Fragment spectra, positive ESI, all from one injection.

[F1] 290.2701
strong (>30%): 242.249 [C15H32NO+ loss of CH4O2] 290.269 [C16H36NO3+ precursor]
medium (5-30%): 88.077 [C4H10NO+] 243.250
weak (<5%): 244.256 118.086 [C5H12NO2+ loss of C11H24O] 272.258 [C16H34NO2+ loss of H2O]
Interpretation: Ion formula probably C16H36NO3+. It comes off at 323 s.
Ranked candidates for C16H36NO3 [M]+: dodecyl-hydroxy-bis(2-hydroxyethyl)azanium, CCCCCCCCCCCC[N+](O)(CCO)CCO 0.43; other 0.57

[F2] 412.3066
strong (>30%): 357.279 135.116 [C10H15+]
medium (5-30%): 147.118 [C11H15+] 412.308 [C23H42NO5+ precursor] 215.181 [C16H23+ loss of C7H19NO5] 121.103 [C9H13+] 109.101 [C8H13+] 149.133 [C11H17+] 133.102 [C10H13+] 119.085 358.281 201.165 [C15H21+] 145.102 [C11H13+] 163.148 [C12H19+] 107.086 [C8H11+] 191.182 [C14H23+] 161.134 [C12H17+] 95.086 [C7H11+]
Interpretation: Composition C23H42NO5+; not identified further. This scan alone may not settle the call. It comes off at 339 s.

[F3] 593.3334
strong (>30%): 180.103 [C10H14NO2+] 303.171 [C17H23N2O3+]
medium (5-30%): 343.166 [C19H23N2O4+] 181.106 304.174 344.173 468.249 [C26H34N3O5+ loss of C7H11NO] 124.076 [C7H10NO+]
Interpretation: Tentatively Urobilinogen, CCC1=C(C)C(Cc2[nH]c(Cc3[nH]c(CC4NC(=O)C(C)=C4CC)c(C)c3CCC(=O)O)c(CCC(=O)O)c2C)NC1=O (C33H44N4O6, [M+H]+). It comes off at 327 s.
Ranked candidates for C33H44N4O6 [M+H]+: Urobilinogen, CCC1=C(C)C(Cc2[nH]c(Cc3[nH]c(CC4NC(=O)C(C)=C4CC)c(C)c3CCC(=O)O)c(CCC(=O)O)c2C)NC1=O 0.69; CCC1=C(C)C(Cc2[nH]c(Cc3[nH]c(CC4NC(=O)C(CC)=C4C)c(C)c3CCC(=O)O)c(CCC(=O)O)c2C)NC1=O 0.06; other 0.25

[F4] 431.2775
strong (>30%): 431.277 [C24H40NaO5+ precursor] 413.267 [C24H38NaO4+ loss of H2O]
medium (5-30%): 414.273 429.260 355.265 [C24H35O2+ loss of H5NaO3]
weak (<5%): 85.029 [C4H5O2+] 213.161 415.275 145.103 107.085 161.138 395.290
Interpretation: [M+Na]+ of C24H40O5; a weak lead is cholic acid, CC(CCC(=O)O)C1CCC2C3C(O)CC4CC(O)CCC4(C)C3CC(O)C12C or something close to it. It comes off at 331 s.
Ranked candidates for C24H40O5 [M+Na]+: cholic acid, CC(CCC(=O)O)C1CCC2C3C(O)CC4CC(O)CCC4(C)C3CC(O)C12C 0.22; 3a,7a,14a-(OH)3-5b-cholanic acid, CC(CCC(=O)O)C1CCC2(O)C3C(O)CC4CC(O)CCC4(C)C3CCC12C 0.13; avicholic acid, CC(CCC(=O)O)C1C(O)CC2C3C(O)CC4CC(O)CCC4(C)C3CCC21C 0.09; beta-Phocaecholate, CC(CC(O)C(=O)O)C1CCC2C3C(O)CC4CC(O)CCC4(C)C3CCC12C 0.09; 3alpha,12alpha,16alpha-Trihydroxy-5beta-cholan-24-oic Acid, CC(CCC(=O)O)C1C(O)CC2C3CCC4CC(O)CCC4(C)C3CC(O)C21C 0.08; other 0.39

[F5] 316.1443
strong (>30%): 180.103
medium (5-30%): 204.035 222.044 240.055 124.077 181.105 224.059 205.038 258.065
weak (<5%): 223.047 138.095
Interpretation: Likely calcium adduct ion: CaC13H26NO5+. It comes off at 328 s.

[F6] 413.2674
strong (>30%): 413.266 [C24H38NaO4+ precursor] 411.250
medium (5-30%): 357.280 223.207 [C15H27O+ loss of C9H11NaO3] 107.085 [C8H11+] 149.133 [C11H17+] 133.102 [C10H13+] 109.102 [C8H13+] 135.118 [C10H15+]
weak (<5%): 147.119 175.150 [C13H19+] 159.119 213.165 [C16H21+] 411.297 410.305 211.148 95.087 [C7H11+] 123.116
Interpretation: C24H38NaO4+; most likely C24H38O4 as [M+Na]+. No structure assigned. Likely class: Steroids and steroid derivatives. It comes off at 334 s.
Ranked candidates for C24H38O4 [M+Na]+: Apocholic acid, CC(CCC(=O)O)C1CCC2=C3CCC4CC(O)CCC4(C)C3CC(O)C21C 0.48; 3beta,6beta-Dihydroxychol-4-en-24-oic Acid, CC(CCC(=O)O)C1CCC2C3CC(O)C4=CC(O)CCC4(C)C3CCC12C 0.14; 3beta,19-Dihydroxychol-5-en-24-oic Acid, CC(CCC(=O)O)C1CCC2C3CC=C4CC(O)CCC4(CO)C3CCC12C 0.06; CC(CCC(=O)O)C1CCC2C3C(O)CC4CC(O)=CCC4(C)C3CCC12C 0.04; other 0.28

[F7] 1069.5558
strong (>30%): 423.363 [C30H47O+] 424.367
medium (5-30%): 145.050 [C6H9O4+] 405.352 [C30H45+] 567.403 599.394 [C36H55O7+] 217.196 [C16H25+] 581.385 147.066 [C6H11O4+] 127.040 [C6H7O3+] 406.354 141.020 [C6H5O4+] 441.374 [C30H49O2+] 203.181 [C15H23+] 568.405 425.368 129.055 [C6H9O3+]
weak (<5%): 365.320 [C27H41+]
Interpretation: Likely Soyasaponin bg, CC1=C(O)C(=O)CC(OC2CC(C)(C)CC3C4=CCC5C6(C)CCC(OC7OC(C(=O)O)C(O)C(O)C7OC7OC(CO)C(O)C(O)C7OC7OC(C)C(O)C(O)C7O)C(C)(CO)C6CCC5(C)C4(C)CCC23C)O1 or a close isomer (C54H84O21, [M+H]+). It comes off at 339 s.
Ranked candidates for C54H84O21 [M+H]+: Soyasaponin bg, CC1=C(O)C(=O)CC(OC2CC(C)(C)CC3C4=CCC5C6(C)CCC(OC7OC(C(=O)O)C(O)C(O)C7OC7OC(CO)C(O)C(O)C7OC7OC(C)C(O)C(O)C7O)C(C)(CO)C6CCC5(C)C4(C)CCC23C)O1 0.72; other 0.28

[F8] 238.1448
strong (>30%): 178.123 [C11H16NO+ loss of C2H4O2]
medium (5-30%): 136.113 [C9H14N+ loss of C4H6O3] 148.077 [C9H10NO+ loss of C4H10O2] 179.126 109.066 [C7H9O+ loss of C6H11NO2] 238.142 [C13H20NO3+ precursor] 108.082 [C7H10N+ loss of C6H10O3]
Interpretation: C13H20NO3+; most likely C13H19NO3 as [M+H]+. No structure assigned. It comes off at 307 s.

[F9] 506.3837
strong (>30%): 470.363 [C30H48NO3+ loss of 2 H2O] 132.103 [C6H14NO2+] 339.273 321.256 86.098 [C5H12N+] 340.269 471.367
medium (5-30%): 147.117 [C11H15+] 225.167 135.118 [C10H15+] 322.261 149.133 [C11H17+] 214.146 [C11H20NO3+] 297.219 199.150 [C15H19+] 215.180 [C16H23+] 159.117 [C12H15+] 229.160 [C16H21O+]
Interpretation: Likely leucinodeoxycholic acid, CC(C)CC(NC(=O)CCC(C)C1CCC2C3CCC4CC(O)CCC4(C)C3CC(O)C12C)C(=O)O or a close isomer (C30H51NO5, [M+H]+). It comes off at 380 s.
Ranked candidates for C30H51NO5 [M+H]+: leucinodeoxycholic acid, CC(C)CC(NC(=O)CCC(C)C1CCC2C3CCC4CC(O)CCC4(C)C3CC(O)C12C)C(=O)O 0.74; Ile-DCA, CCC(C)C(NC(=O)CCC(C)C1CCC2C3CCC4CC(O)CCC4(C)C3CC(O)C12C)C(=O)O 0.03; other 0.23

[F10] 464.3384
strong (>30%): 428.315 [C27H42NO3+ loss of 2 H2O] 429.319 321.257 [C24H33+ loss of C3H13NO5]
medium (5-30%): 172.098 [C8H14NO3+] 339.268 [C24H35O+ loss of C3H11NO4] 215.180 [C16H23+] 107.085 318.208 [C19H28NO3+ loss of C8H18O2] 145.100 109.100 187.150 [C14H19+] 161.135 175.152 147.118 [C11H15+] 201.164 [C15H21+] 135.118 [C10H15+] 149.097 [C10H13O+] 85.030 [C4H5O2+]
Interpretation: Likely CC(CCC(=O)NCCC(=O)O)C1CCC2C3CCC4CC(O)CCC4(C)C3CC(O)C12C or a close isomer (C27H45NO5, [M+H]+). It comes off at 331 s.
Ranked candidates for C27H45NO5 [M+H]+: CC(CCC(=O)N(C)CC(=O)O)C1CCC2C3C(O)CC4CCCCC4(C)C3CC(O)C12C 0.09; CC(NC(=O)CCC(C)C1CCC2C3C(O)CC4CCCCC4(C)C3CC(O)C12C)C(=O)O (in silico) 0.07; CC(CCC(=O)N(C)CC(=O)O)C1CCC2C3CCC4CC(O)CCC4(C)C3CC(O)C12C 0.06; CC(CCC(=O)NCCC(=O)O)C1CCC2C3CCC4CC(O)CCC4(C)C3CC(O)C12C 0.05; CC(CCC(=O)NCCC(=O)O)C1CCC2C3C(O)CC4CCCCC4(C)C3CC(O)C12C (in silico) 0.04; other 0.69

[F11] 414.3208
strong (>30%): 119.086 [C9H11+]
medium (5-30%): 414.321 [C23H44NO5+ precursor] 85.028 [C4H5O2+] 412.306 135.081 [C9H11O+] 121.103 [C9H13+] 107.085 [C8H11+] 135.117 [C10H15+] 191.179 [C14H23+] 144.103 [C7H14NO2+] 145.051 [C6H9O4+] 109.102 [C8H13+] 95.087 [C7H11+] 91.055 [C7H7+] 120.090
weak (<5%): 81.070 [C6H9+] 197.133 [C15H17+]
Interpretation: Ion formula probably C23H44NO5+. It comes off at 352 s.

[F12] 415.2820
strong (>30%): 415.282 [C24H40NaO4+ precursor] 397.309 398.314 413.266
medium (5-30%): 145.102 [C11H13+] 213.165 [C16H21+] 357.277 [C22H38NaO2+ loss of C2H2O2] 161.132 [C12H17+] 159.118 [C12H15+] 227.181 [C17H23+ loss of C7H17NaO4] 255.211 [C19H27+ loss of C5H13NaO4] 133.102 [C10H13+] 157.102 [C12H13+] 215.180 [C16H23+] 199.149 [C15H19+] 107.085 [C8H11+] 147.117 [C11H15+] 289.214 [C17H30NaO2+ loss of C7H10O2]
Interpretation: Composition C24H40NaO4+; not identified further. It comes off at 369 s.

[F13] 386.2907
strong (>30%): 386.290 [C21H40NO5+ precursor] 95.086 [C7H11+] 109.102 [C8H13+] 183.175 [C12H23O+] 165.165 [C12H21+]
medium (5-30%): 144.103 [C7H14NO2+] 81.071 [C6H9+] 123.117 [C9H15+] 83.086 [C6H11+] 97.102 [C7H13+] 85.029 [C4H5O2+] 96.090 110.105 327.216
weak (<5%): 166.168 67.055 [C5H7+] 145.050 [C6H9O4+]
Interpretation: C21H40NO5+; most likely C21H39NO5 as [M+H]+. No structure assigned. It comes off at 325 s.

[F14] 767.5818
strong (>30%): 357.280 [C24H37O2+]
medium (5-30%): 358.283 339.269 [C24H35O+] 375.290 [C24H39O3+]
Interpretation: [M+H]+ of C48H78O7; a weak lead is CC(CCC(=O)OC1CCC2(C)C(CCC3C2CC(O)C2(C)C(C(C)CCC(=O)O)CCC32)C1)C1CCC2C3CCC4CC(O)CCC4(C)C3CC(O)C12C or something close to it. It comes off at 342 s.
Ranked candidates for C48H78O7 [M+H]+: CC(CCC(=O)OC1CCC2(C)C(C1)CC(O)C1C2CCC2(C)C(C(C)CCC(=O)O)CCC12)C1CCC2C3C(O)CC4CC(O)CCC4(C)C3CCC12C 0.12; CC(CCC(=O)OC1CCC2(C)C(CCC3C2CC(O)C2(C)C(C(C)CCC(=O)O)CCC32)C1)C1CCC2C3CCC4CC(O)CCC4(C)C3CC(O)C12C 0.08; CC(CCC(=O)O)C1CCC2C3C(O)CC4CC(OC(=O)CCC(C)C5CCC6C7CCC8CC(O)CCC8(C)C7CC(O)C56C)CCC4(C)C3CCC12C 0.03; CC(CCC(=O)OC1CCC2(C)C(C1)CC(O)C1C2CCC2(C)C(C(C)CCC(=O)O)CCC12)C1CCC2C3CC(O)C4CC(O)CCC4(C)C3CCC12C 0.03; CC(CCC(=O)OC1CC2CC(O)CCC2(C)C2CCC3(C)C(C(C)CCC(=O)O)CCC3C12)C1CCC2C3C(O)CC4CC(O)CCC4(C)C3CCC12C 0.03; other 0.71

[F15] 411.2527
strong (>30%): 189.165 [C14H21+] 411.250 [C24H36NaO4+ precursor] 133.103 119.085 [C9H11+] 163.151 121.102 [C9H13+] 109.103 107.085
medium (5-30%): 135.118 [C10H15+] 85.030 191.180 [C14H23+] 93.070 [C7H9+] 161.132 197.137 105.071 [C8H9+] 190.166 81.070 [C6H9+] 95.088
Interpretation: Ion formula probably C24H36NaO4+. This ion alone may not settle the call. It comes off at 336 s.

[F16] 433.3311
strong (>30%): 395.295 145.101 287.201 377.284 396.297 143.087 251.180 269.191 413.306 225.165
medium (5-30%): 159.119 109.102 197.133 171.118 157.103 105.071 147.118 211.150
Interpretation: Composition C27H45O4+; not identified further. It comes off at 351 s.

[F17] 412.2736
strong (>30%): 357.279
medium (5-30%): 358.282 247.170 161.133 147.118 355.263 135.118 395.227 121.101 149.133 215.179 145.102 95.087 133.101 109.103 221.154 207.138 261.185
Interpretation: Low-mass fragments fit 161.133 C12H17+, 149.133 C11H17+, 147.118 C11H15+, 145.102 C11H13+, 135.118 C10H15+, 121.101 C9H13+, 109.103 C8H13+, 95.087 C7H11+. No formula scored well. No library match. It comes off at 368 s.

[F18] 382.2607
strong (>30%): 232.118 [C10H18NO5+ loss of C11H18]
medium (5-30%): 382.261 [C21H36NO5+ precursor] 85.029 [C4H5O2+] 161.134 [C12H17+] 135.117 [C10H15+] 91.056 [C7H7+] 144.104 119.085 [C9H11+] 105.071 [C8H9+] 233.121 121.099 93.072
weak (<5%): 145.104 133.101 [C10H13+]
Interpretation: C21H36NO5+; most likely C21H35NO5 as [M+H]+. No structure assigned. It comes off at 296 s.

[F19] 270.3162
strong (>30%): 270.316 [C18H40N+ precursor] 158.191 [C10H24N+ loss of C8H16]
weak (<5%): 159.194 156.176 [C10H22N+ loss of C8H18]
Interpretation: [M]+ of C18H40N, probably Dimethyldioctylammonium, CCCCCCCC[N+](C)(C)CCCCCCCC. It comes off at 372 s.
Ranked candidates for C18H40N [M]+: Dimethyldioctylammonium, CCCCCCCC[N+](C)(C)CCCCCCCC 0.83; other 0.17

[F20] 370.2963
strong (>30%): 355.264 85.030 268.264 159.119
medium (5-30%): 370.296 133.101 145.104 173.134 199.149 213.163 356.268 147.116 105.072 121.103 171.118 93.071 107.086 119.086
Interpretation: Composition C21H40NO4+; not identified further. This scan alone may not settle the call. Much of the strong signal is not assigned to this ion. It comes off at 353 s.

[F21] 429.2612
strong (>30%): 429.262 [C24H38NaO5+ precursor] 249.187 [C16H25O2+ loss of C8H13NaO3] 85.030 [C4H5O2+]
medium (5-30%): 213.164 231.176 [C16H23O+ loss of C8H15NaO4] 135.119 121.102 [C9H13+] 137.096 [C9H13O+] 144.101 111.082 [C7H11O+] 107.086 [C8H11+] 151.112 [C10H15O+] 147.118 [C11H15+] 203.180 [C15H23+] 93.072 109.102 [C8H13+] 91.054 [C7H7+] 351.217 [C18H32NaO5+ loss of C6H6]
Interpretation: Ion formula probably C24H38NaO5+. It comes off at 300 s.
Ranked candidates for C24H38O5 [M+Na]+: 3-alpha-7-beta-12-keto, CC(CCC(=O)O)C1CCC2C3C(O)CC4CC(O)CCC4(C)C3CC(=O)C12C 0.21; 3alpha,6beta,7beta-Trihydroxy-5beta-chol-22-en-24-oic Acid, CC(C=CC(=O)O)C1CCC2C3C(O)C(O)C4CC(O)CCC4(C)C3CCC12C 0.04; other 0.75

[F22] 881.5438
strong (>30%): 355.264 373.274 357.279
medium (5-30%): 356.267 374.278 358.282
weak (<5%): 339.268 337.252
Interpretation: Ion formula probably C49H78NaO12+. This ion alone may not settle the call. It comes off at 320 s.

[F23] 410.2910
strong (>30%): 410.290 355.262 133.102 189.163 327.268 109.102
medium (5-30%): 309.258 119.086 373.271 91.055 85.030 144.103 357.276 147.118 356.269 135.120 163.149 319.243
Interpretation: Composition C23H40NO5+; not identified further. This scan alone may not settle the call. It comes off at 332 s.

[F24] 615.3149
strong (>30%): 313.153 325.153 202.085 [C10H13NNaO2+] 615.315 [C33H44N4NaO6+ precursor]
medium (5-30%): 314.156 180.103 [C10H14NO2+] 326.157 490.233 203.087 303.172
weak (<5%): 146.058 [C7H9NNaO+] 347.128
Interpretation: Tentatively Urobilinogen, CCC1=C(C)C(Cc2[nH]c(Cc3[nH]c(CC4NC(=O)C(C)=C4CC)c(C)c3CCC(=O)O)c(CCC(=O)O)c2C)NC1=O (C33H44N4O6, [M+Na]+). It comes off at 327 s.
Ranked candidates for C33H44N4O6 [M+Na]+: Urobilinogen, CCC1=C(C)C(Cc2[nH]c(Cc3[nH]c(CC4NC(=O)C(C)=C4CC)c(C)c3CCC(=O)O)c(CCC(=O)O)c2C)NC1=O 0.56; CCC1=C(C)C(Cc2[nH]c(Cc3[nH]c(CC4NC(=O)C(CC)=C4C)c(C)c3CCC(=O)O)c(CCC(=O)O)c2C)NC1=O 0.16; other 0.28

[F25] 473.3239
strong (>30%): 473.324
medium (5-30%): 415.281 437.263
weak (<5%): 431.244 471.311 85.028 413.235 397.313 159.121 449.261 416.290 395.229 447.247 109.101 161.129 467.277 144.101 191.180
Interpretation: Ion formula probably C27H46NaO5+. This scan alone may not settle the call. It comes off at 373 s.

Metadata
Sample origin: Acinonyx jubatus
MS platform: maXis
Study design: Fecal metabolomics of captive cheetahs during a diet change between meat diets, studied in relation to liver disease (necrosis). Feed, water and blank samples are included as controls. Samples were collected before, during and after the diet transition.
Method: C18 positive ESI maXis
Material: feces
Health: healthy
Treatment: original diet (Special Beef)
Data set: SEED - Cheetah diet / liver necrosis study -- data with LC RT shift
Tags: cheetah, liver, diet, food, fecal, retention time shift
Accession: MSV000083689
